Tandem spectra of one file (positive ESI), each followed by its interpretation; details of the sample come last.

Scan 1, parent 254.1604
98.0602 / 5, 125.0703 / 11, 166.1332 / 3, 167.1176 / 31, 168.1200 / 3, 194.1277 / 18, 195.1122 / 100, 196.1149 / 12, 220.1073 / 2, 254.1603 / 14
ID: Tentatively Verpacamide A, NC(N)=NCCCC1NC(=O)C2CCCN2C1=O or a related isomer (C11H19N5O2, [M+H]+). Class: Carboxylic acids and derivatives. RT = 76 s.
Fragment ions: 98.0602: C5H8NO+ | 125.0703: C6H9N2O+ | 167.1176: C9H15N2O+ (loss of C2H5N3O) | 194.1277: C10H16N3O+ (loss of CH4N2O) | 195.1122: C10H15N2O2+ (loss of CH5N3) | 254.1603: C11H20N5O2+ (precursor)
Structure candidates for C11H19N5O2 [M+H]+, most likely first: Verpacamide A, NC(N)=NCCCC1NC(=O)C2CCCN2C1=O, p=59% | something else, p=41%

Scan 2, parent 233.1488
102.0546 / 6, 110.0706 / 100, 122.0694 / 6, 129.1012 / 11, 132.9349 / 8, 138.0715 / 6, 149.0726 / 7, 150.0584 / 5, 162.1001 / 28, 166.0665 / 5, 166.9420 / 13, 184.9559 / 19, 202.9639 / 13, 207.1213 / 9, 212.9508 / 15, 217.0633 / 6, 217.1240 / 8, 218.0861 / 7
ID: By mass alone: 110.0706 C5H8N3+, 102.0546 C4H8NO2+. RT = 78 s

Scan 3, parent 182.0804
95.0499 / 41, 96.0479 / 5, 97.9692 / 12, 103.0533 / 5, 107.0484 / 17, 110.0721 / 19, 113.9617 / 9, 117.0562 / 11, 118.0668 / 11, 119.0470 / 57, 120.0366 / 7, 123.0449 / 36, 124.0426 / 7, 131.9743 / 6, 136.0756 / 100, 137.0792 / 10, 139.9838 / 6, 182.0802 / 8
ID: Losses from the precursor: CH2O2 to 136.0756, C2H5NO2 to 107.0484. By mass alone: 136.0756 C8H10NO+, 103.0533 C8H7+. RT = 85 s

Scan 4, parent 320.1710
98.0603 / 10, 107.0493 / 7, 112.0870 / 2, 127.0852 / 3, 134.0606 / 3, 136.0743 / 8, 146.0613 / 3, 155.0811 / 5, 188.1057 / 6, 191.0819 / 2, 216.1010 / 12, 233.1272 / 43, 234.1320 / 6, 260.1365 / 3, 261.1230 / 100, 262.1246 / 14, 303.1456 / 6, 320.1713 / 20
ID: Tentatively N=C(N)NCCCC1NC(=O)C(Cc2ccc(O)cc2)NC1=O or a related isomer (C15H21N5O3, [M+H]+). RT = 104 s.
Fragment ions: 98.0603: C5H8NO+ | 107.0493: C7H7O+ | 136.0743: C8H10NO+ | 155.0811: C7H11N2O2+ | 188.1057: C12H14NO+ | 216.1010: C13H14NO2+ | 233.1272: C13H17N2O2+ (loss of C2H5N3O) | 261.1230: C14H17N2O3+ (loss of CH5N3) | 320.1713: C15H22N5O3+ (precursor)
Structure candidates for C15H21N5O3 [M+H]+, most likely first: N=C(N)NCCCC1NC(=O)C(Cc2ccc(O)cc2)NC1=O, p=67% | something else, p=33%

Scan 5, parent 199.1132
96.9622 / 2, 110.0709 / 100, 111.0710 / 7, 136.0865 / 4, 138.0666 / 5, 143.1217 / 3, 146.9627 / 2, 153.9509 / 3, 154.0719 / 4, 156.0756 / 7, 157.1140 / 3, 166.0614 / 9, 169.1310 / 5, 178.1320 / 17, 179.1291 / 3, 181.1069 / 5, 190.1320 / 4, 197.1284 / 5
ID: Not annotated. RT = 105 s

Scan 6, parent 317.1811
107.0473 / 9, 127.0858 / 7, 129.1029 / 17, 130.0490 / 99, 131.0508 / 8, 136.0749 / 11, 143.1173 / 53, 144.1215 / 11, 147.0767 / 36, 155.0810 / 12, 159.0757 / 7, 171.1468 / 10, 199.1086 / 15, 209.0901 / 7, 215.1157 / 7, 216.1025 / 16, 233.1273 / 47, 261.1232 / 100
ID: C13H25N4O5+; most likely C13H24N4O5 as [M+H]+. No structure assigned. RT = 107 s.
Fragment ions: 127.0858: C6H11N2O+ | 130.0490: C5H8NO3+ | 136.0749: C8H10NO+ | 143.1173: C7H15N2O+ | 147.0767: C5H11N2O3+ | 155.0810: C7H11N2O2+ | 159.0757: C6H11N2O3+ | 199.1086: C12H13N3+•

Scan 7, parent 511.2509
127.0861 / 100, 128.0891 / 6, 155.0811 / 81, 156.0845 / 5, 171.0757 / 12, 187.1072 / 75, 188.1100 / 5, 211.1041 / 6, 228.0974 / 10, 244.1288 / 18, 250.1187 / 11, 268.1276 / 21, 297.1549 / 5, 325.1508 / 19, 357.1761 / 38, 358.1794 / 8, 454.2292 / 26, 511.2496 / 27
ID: Tentatively CC(NC(=O)C1CCCN1C(=O)CNC(=O)C1CC(O)CN1C(=O)C1CCCN1C(=O)CN)C(=O)O or a related isomer (C22H34N6O8, [M+H]+). Class: Polypeptides. RT = 108 s.
Fragment ions: 127.0861: C6H11N2O+ | 155.0811: C7H11N2O2+ | 171.0757: C7H11N2O3+ | 187.1072: C8H15N2O3+ | 228.0974: C9H14N3O4+ | 244.1288: C10H18N3O4+ | 268.1276: C12H18N3O4+ | 297.1549: C13H21N4O4+ | 357.1761: C15H25N4O6+ | 511.2496: C22H35N6O8+ (precursor)
Structure candidates for C22H34N6O8 [M+H]+, most likely first: CC(NC(=O)C1CCCN1C(=O)CNC(=O)C1CC(O)CN1C(=O)C1CCCN1C(=O)CN)C(=O)O, p=57% | something else, p=43%

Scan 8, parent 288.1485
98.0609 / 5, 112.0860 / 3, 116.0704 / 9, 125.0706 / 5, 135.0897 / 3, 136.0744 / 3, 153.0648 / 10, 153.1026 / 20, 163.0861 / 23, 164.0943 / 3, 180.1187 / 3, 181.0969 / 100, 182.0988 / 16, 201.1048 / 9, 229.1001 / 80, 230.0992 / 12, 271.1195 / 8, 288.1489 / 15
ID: C11H22N5O2S+; most likely C11H21N5O2S as [M+H]+. No structure assigned. RT = 110 s.
Fragment ions: 116.0704: C5H10NO2+ | 125.0706: C6H9N2O+ | 153.0648: C7H9N2O2+ | 163.0861: C9H11N2O+ | 181.0969: C9H13N2O2+ | 201.1048: C9H17N2OS+ (loss of C2H5N3O) | 229.1001: C10H17N2O2S+ (loss of CH5N3) | 288.1489: C11H22N5O2S+ (precursor)
Structure candidates for C11H21N5O2S [M+H]+, most likely first: CSCCC1NC(=O)C(CCCNC(=N)N)NC1=O (in silico), p=20% | something else, p=80%

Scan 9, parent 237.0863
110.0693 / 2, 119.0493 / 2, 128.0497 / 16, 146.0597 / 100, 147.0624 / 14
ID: C11H13N2O4+; most likely C11H12N2O4 as [M+H]+. No structure assigned. RT = 113 s.
Fragment ions: 128.0497: C9H6N+ | 146.0597: C9H8NO+ (loss of C2H5NO3)
Structure candidates for C11H12N2O4 [M+H]+, most likely first: 3-(3-hydroxy-2-oxo-2,3-dihydro-1H-indol-3-yl)-alanine, NC(CC1(O)C(=O)Nc2ccccc21)C(=O)O, p=22% | Formylkynurenine, NC(CC(=O)c1ccccc1NC=O)C(=O)O, p=11% | something else, p=67%

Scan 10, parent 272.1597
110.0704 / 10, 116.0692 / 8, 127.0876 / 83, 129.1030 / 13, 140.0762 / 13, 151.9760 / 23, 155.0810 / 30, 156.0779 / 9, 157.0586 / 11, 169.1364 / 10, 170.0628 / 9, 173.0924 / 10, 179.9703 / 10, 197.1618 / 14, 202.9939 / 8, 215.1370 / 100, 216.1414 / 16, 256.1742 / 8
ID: C12H22N3O4+; most likely C12H21N3O4 as [M+H]+. No structure assigned. RT = 114 s

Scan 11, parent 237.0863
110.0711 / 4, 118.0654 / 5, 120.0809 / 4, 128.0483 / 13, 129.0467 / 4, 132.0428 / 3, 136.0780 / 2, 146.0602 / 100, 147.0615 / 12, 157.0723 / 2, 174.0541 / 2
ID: C11H13N2O4+; most likely C11H12N2O4 as [M+H]+. No structure assigned. RT = 115 s.
Fragment ions: 118.0654: C8H8N+ | 120.0809: C8H10N+ | 128.0483: C9H6N+ | 146.0602: C9H8NO+ (loss of C2H5NO3)
Structure candidates for C11H12N2O4 [M+H]+, most likely first: 3-(3-hydroxy-2-oxo-2,3-dihydro-1H-indol-3-yl)-alanine, NC(CC1(O)C(=O)Nc2ccccc21)C(=O)O, p=21% | Formylkynurenine, NC(CC(=O)c1ccccc1NC=O)C(=O)O, p=11% | something else, p=68%

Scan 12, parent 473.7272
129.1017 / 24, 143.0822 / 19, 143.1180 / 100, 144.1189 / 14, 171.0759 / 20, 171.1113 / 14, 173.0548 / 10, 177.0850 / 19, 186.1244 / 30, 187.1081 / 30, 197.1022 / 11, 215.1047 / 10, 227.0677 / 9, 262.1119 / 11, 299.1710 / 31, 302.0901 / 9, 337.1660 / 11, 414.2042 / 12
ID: By mass alone: 173.0548 C6H9N2O4+, 171.0759 C7H11N2O3+, 143.1180 C7H15N2O+, 129.1017 C6H13N2O+. RT = 119 s

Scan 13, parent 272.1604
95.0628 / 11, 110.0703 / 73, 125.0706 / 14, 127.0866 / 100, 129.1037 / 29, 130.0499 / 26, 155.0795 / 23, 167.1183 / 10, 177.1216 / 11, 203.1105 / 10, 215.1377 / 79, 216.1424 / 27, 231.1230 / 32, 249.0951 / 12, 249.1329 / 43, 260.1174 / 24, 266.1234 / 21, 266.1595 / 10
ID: C12H22N3O4+; most likely C12H21N3O4 as [M+H]+. No structure assigned. RT = 119 s.
Fragment ions: 110.0703: C5H8N3+ | 125.0706: C6H9N2O+ | 127.0866: C6H11N2O+ | 130.0499: C5H8NO3+ | 215.1377: C10H19N2O3+ (loss of C2H3NO)
Structure candidates for C12H21N3O4 [M+H]+, most likely first: Gly-Pro-Val, CC(C)C(NC(=O)C1CCCN1C(=O)CN)C(=O)O, p=29% | something else, p=71%

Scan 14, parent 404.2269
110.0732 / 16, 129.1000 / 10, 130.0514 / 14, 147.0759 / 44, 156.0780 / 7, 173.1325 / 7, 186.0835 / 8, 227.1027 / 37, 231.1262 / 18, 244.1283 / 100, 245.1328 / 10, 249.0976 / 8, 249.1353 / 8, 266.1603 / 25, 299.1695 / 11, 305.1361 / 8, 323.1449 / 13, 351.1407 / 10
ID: By mass alone: 173.1325 C13H17+, 147.0759 C5H11N2O3+. RT = 120 s

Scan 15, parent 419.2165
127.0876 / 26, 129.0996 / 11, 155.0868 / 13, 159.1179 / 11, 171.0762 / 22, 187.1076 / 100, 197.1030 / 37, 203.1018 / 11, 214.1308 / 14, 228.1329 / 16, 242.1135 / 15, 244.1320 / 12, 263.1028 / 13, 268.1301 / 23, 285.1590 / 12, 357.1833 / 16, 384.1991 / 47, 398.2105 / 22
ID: Best ion formula, uncertain: C22H31N2O6+. RT = 124 s.
Fragment ions: 171.0762: C7H11N2O3+ | 187.1076: C8H15N2O3+ | 197.1030: C10H15NO3+• | 203.1018: C8H15N2O4+ | 242.1135: C12H18O5+• | 244.1320: C15H18NO2+ | 268.1301: C14H20O5+• | 285.1590: C17H21N2O2+

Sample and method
Sample origin: Staphylococcus aureus
Instrument: maXis
Method: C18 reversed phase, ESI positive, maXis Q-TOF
Setting: anaerobic culture
Strain: JE2
Treatment: monoculture
Medium: BHI liquid medium
Material: culture supernatant XAD16 extract
Project: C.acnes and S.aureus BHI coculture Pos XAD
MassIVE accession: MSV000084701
